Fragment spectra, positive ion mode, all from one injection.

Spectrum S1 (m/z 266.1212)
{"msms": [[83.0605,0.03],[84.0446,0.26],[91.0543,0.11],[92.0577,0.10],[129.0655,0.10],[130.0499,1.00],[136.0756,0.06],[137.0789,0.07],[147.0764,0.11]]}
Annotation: By mass alone: 147.0764 C5H11N2O3+, 136.0756 C8H10NO+, 129.0655 C5H9N2O2+, 91.0543 C7H7+, 84.0446 C4H6NO+.

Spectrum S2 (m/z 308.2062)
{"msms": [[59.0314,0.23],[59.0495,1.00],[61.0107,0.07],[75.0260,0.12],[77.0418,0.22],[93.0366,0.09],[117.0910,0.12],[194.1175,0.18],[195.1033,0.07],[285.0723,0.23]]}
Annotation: Formula candidates: C14H30NO6+ 0.47. By mass alone: 117.0910 C6H13O2+, 59.0495 C3H7O+.

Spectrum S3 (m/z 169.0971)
{"msms": [[79.0543,0.34,"C6H7+ (C2H6N2O2 lost)"],[81.0700,1.00,"C6H9+ (C2H4N2O2 lost)"],[95.0857,1.00,"C7H11+ (CH2N2O2 lost)"],[109.0649,0.77,"C7H9O+ (CH4N2O lost)"],[111.0444,0.53,"C6H7O2+ (C2H6N2 lost)"],[116.9663,0.75],[123.0806,0.87],[125.0600,0.32,"C7H9O2+ (CH4N2 lost)"],[144.9614,0.29],[169.0984,0.96,"precursor"]]}
Annotation: C8H13N2O2+; most likely C8H12N2O2 as [M+H]+. No structure assigned.

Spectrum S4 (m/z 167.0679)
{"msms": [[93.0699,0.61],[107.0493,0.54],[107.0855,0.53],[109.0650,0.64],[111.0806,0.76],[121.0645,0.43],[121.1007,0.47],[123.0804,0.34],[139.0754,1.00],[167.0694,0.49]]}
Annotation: By mass alone: 111.0806 C7H11O+.

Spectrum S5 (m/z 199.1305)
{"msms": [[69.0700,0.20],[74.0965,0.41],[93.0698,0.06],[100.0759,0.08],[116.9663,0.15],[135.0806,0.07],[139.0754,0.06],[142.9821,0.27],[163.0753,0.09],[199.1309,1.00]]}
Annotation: By mass alone: 74.0965 C4H12N+.

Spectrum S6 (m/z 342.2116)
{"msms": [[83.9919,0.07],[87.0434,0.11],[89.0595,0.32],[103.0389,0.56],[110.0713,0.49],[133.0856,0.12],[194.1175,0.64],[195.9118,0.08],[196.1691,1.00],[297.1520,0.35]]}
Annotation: Formula candidates: C14H32NO8+ 0.60. Under C14H32NO8+: main product ions: 196.1691 C12H22NO+, 194.1175 C11H16NO2+, 133.0856 C6H13O3+, 103.0389 C4H7O3+, 89.0595 C4H9O2+, 87.0434 C4H7O2+.

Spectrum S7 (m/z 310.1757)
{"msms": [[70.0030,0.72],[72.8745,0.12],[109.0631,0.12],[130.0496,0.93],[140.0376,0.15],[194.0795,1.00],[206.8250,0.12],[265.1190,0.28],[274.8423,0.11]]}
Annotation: Neutral losses: C2H7N to 265.1190. By mass alone: 130.0496 C5H8NO3+.

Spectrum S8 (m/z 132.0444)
{"msms": [[69.9501,0.03],[77.0389,0.05,"C6H5+ (C2HNO lost)"],[81.9524,0.01],[93.9382,0.02],[95.0493,0.10],[104.0498,0.18,"C7H6N+ (CO lost)"],[105.0340,0.09,"C7H5O+ (HCN lost)"],[132.0447,1.00,"precursor"]]}
Annotation: [M+H]+ of C8H5NO; best candidate, uncertain: Benzoyl cyanide, N#CC(=O)c1ccccc1.
Structure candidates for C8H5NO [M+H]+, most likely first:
- 0.61 Benzoyl cyanide, N#CC(=O)c1ccccc1
- 0.04 N=c1c(=O)c2ccccc12 (in silico)
- 0.35 none of these

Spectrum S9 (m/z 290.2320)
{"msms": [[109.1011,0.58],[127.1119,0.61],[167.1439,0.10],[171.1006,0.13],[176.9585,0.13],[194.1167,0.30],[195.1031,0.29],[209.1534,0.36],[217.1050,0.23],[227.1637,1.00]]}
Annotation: Formula candidates: C15H32NO4+ 0.51. Under C15H32NO4+: assigned ions: 227.1637 C13H23O3+, 209.1534 C13H21O2+, 127.1119 C8H15O+, 109.1011 C8H13+.

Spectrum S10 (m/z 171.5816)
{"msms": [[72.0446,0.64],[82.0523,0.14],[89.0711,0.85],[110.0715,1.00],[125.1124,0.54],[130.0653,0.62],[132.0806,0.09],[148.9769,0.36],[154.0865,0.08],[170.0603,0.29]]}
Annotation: Unknown.

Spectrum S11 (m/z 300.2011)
{"msms": [[89.0598,1.00,"C4H9O2+"],[133.0860,0.48,"C6H13O3+ (C6H17NO4 lost)"],[147.1837,0.04],[177.1120,0.09],[194.1175,0.99],[195.0633,0.40],[196.1347,0.05],[283.1755,0.37,"C12H27O7+ (NH3 lost)"],[297.1565,0.04]]}
Annotation: [M+NH4]+ of C12H26O7; best candidate, uncertain: Hexaethylene glycol, OCCOCCOCCOCCOCCOCCO.
Structure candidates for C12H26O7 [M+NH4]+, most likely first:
- 0.56 Hexaethylene glycol, OCCOCCOCCOCCOCCOCCO
- 0.44 none of these

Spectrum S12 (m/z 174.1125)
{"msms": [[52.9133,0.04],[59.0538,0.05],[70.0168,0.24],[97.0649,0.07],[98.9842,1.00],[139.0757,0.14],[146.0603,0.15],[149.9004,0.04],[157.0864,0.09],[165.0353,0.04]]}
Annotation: Best ion formula, uncertain: C8H16NO3+. Much of the strong signal is not assigned to this ion.

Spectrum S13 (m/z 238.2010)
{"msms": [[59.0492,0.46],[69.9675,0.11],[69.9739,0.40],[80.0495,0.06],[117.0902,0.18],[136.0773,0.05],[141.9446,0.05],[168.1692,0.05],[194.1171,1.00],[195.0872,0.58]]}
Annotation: Not annotated.

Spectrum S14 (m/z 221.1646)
{"msms": [[58.0654,0.14,"C3H8N+ (C10H13NO lost)"],[69.9690,0.17],[85.0285,0.90],[86.0965,1.00,"C5H12N+ (C8H9NO lost)"],[111.0804,0.12,"C7H11O+ (C6H10N2 lost)"],[121.0646,0.07,"C8H9O+ (C5H12N2 lost)"],[153.0908,0.05],[156.9976,0.17],[175.1123,0.19,"C12H15O+ (CH6N2 lost)"],[193.1586,0.06]]}
Annotation: [M+H]+ of C13H20N2O; a weak lead is prilocaine, CCCNC(C)C(=O)Nc1ccccc1C or something close to it.
Structure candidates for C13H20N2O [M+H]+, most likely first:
- 0.33 prilocaine, CCCNC(C)C(=O)Nc1ccccc1C
- 0.67 none of these

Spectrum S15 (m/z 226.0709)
{"msms": [[151.0388,1.00,"C8H7O3+ (C2H5NO2 lost)"],[194.1166,0.11],[195.0858,0.17],[195.0996,0.04]]}
Annotation: Best ion formula, uncertain: C10H12NO5+.

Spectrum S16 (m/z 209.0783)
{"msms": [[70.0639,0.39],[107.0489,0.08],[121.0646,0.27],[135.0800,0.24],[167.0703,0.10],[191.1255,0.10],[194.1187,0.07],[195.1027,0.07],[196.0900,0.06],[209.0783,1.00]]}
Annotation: Unassigned.

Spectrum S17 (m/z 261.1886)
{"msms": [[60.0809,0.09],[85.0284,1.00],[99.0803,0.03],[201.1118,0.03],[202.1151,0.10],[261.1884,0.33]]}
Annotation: By mass alone: 60.0809 C3H10N+.

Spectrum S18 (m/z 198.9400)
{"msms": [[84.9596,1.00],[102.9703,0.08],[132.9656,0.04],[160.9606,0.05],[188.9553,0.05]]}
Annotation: Reads as inorganic or metal-containing ion.

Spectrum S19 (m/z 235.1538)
{"msms": [[57.0702,0.49,"C4H9+ (C7H14O5 lost)"],[86.0963,0.07],[95.0855,0.05,"C7H11+ (C4H12O5 lost)"],[101.0597,1.00,"C5H9O2+ (C6H14O3 lost)"],[179.1068,0.65],[194.1178,0.19],[195.0709,0.07],[195.1035,0.07],[195.1370,0.05],[217.1949,0.06]]}
Annotation: Best ion formula, uncertain: C11H23O5+.

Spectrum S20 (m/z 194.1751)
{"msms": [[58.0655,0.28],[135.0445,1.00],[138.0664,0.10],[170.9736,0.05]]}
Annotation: Unknown.

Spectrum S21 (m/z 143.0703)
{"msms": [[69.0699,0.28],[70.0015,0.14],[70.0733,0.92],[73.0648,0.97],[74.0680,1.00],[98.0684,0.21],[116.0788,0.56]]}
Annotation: Neutral losses: C2H2O3 to 69.0699. By mass alone: 73.0648 C4H9O+, 69.0699 C5H9+.

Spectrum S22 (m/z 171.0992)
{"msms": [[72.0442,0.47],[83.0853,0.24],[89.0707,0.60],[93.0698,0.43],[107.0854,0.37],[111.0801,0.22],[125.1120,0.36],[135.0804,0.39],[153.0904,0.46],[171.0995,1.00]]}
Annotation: Unassigned.

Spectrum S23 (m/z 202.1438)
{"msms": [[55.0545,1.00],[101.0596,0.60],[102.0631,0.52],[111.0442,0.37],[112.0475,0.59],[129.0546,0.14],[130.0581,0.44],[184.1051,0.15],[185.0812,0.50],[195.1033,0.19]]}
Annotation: Composition C10H20NO3+; not identified further. Much of the strong signal is not assigned to this ion.

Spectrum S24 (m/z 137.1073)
{"msms": [[67.0544,0.04,"C5H7+ (C3H6N2 lost)"],[79.0542,0.02,"C6H7+ (C2H6N2 lost)"],[81.0699,0.07,"C6H9+ (C2H4N2 lost)"],[91.0544,0.04,"C7H7+ (CH6N2 lost)"],[95.0605,0.10,"C5H7N2+ (C3H6 lost)"],[95.0855,0.07,"C7H11+ (CH2N2 lost)"],[109.0646,0.03],[109.0763,0.03,"C6H9N2+ (C2H4 lost)"],[122.0836,0.12,"C7H10N2+•"],[137.1073,1.00,"precursor"]]}
Annotation: [M+H]+ of C8H12N2; best candidate, uncertain: 2-Isopropyl-5-methylpyrazine, Cc1cnc(C(C)C)cn1. Likely class: Diazines.
Structure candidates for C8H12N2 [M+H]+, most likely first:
- 0.51 2-Isopropyl-5-methylpyrazine, Cc1cnc(C(C)C)cn1
- 0.06 2,6-Diethylpyrazine, CCc1cncc(CC)n1
- 0.43 none of these

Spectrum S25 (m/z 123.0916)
{"msms": [[55.0546,0.01,"C4H7+ (C3H4N2 lost)"],[66.9001,0.01],[67.0544,0.02,"C5H7+ (C2H4N2 lost)"],[72.9372,0.02],[79.0543,0.06,"C6H7+ (CH4N2 lost)"],[81.0700,0.15,"C6H9+ (CH2N2 lost)"],[95.0494,0.04],[95.0858,0.02],[117.9664,0.01],[123.0918,1.00,"precursor"]]}
Annotation: C7H11N2+; most likely C7H10N2 as [M+H]+. No structure assigned.

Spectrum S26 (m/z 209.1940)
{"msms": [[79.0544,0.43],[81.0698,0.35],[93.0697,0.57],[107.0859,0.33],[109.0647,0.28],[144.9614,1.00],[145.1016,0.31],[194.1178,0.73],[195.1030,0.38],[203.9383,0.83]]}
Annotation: Unknown.

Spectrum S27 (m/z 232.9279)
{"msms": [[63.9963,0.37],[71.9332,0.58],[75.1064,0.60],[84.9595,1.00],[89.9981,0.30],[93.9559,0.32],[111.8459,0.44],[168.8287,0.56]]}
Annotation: Reads as inorganic or metal-containing ion.

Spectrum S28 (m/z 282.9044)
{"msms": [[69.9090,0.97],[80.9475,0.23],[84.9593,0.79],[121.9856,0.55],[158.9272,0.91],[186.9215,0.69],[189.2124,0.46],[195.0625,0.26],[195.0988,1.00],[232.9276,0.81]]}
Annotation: Reads as inorganic or metal-containing ion.

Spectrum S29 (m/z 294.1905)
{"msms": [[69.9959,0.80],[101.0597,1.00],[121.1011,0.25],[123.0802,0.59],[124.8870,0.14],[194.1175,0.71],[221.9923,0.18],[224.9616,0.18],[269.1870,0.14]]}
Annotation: By mass alone: 121.1011 C9H13+, 101.0597 C5H9O2+.

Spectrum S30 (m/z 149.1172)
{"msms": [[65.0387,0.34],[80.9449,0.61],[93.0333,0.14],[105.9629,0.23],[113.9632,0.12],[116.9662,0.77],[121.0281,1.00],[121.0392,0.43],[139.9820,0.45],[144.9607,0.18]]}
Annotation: Unknown.

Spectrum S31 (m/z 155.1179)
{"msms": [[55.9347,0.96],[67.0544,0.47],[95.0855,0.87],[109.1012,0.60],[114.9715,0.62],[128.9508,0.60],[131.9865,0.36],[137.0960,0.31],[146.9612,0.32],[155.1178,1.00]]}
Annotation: Best ion formula, uncertain: C8H15N2O+.

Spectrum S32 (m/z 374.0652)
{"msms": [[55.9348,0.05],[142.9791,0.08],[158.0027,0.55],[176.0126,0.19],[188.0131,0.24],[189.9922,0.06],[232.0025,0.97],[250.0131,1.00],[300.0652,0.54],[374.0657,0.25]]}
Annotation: Reads as iron adduct ion (FeC14H22O8+).

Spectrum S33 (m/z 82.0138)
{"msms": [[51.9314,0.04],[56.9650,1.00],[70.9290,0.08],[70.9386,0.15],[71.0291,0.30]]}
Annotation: Reads as inorganic or metal-containing ion.

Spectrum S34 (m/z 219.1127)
{"msms": [[83.0605,0.06,"C4H7N2+ (C8H8O2 lost)"],[84.0444,0.54,"C4H6NO+ (C8H9NO lost)"],[91.0543,0.35,"C7H7+ (C5H8N2O2 lost)"],[121.1008,0.06,"C9H13+ (C3H2N2O2 lost)"],[133.1009,0.04],[136.0757,0.70,"C8H10NO+ (C4H5NO lost)"],[195.0703,0.07],[196.0918,0.04],[203.1429,1.00]]}
Annotation: C12H15N2O2+; most likely C12H14N2O2 as [M+H]+. No structure assigned.
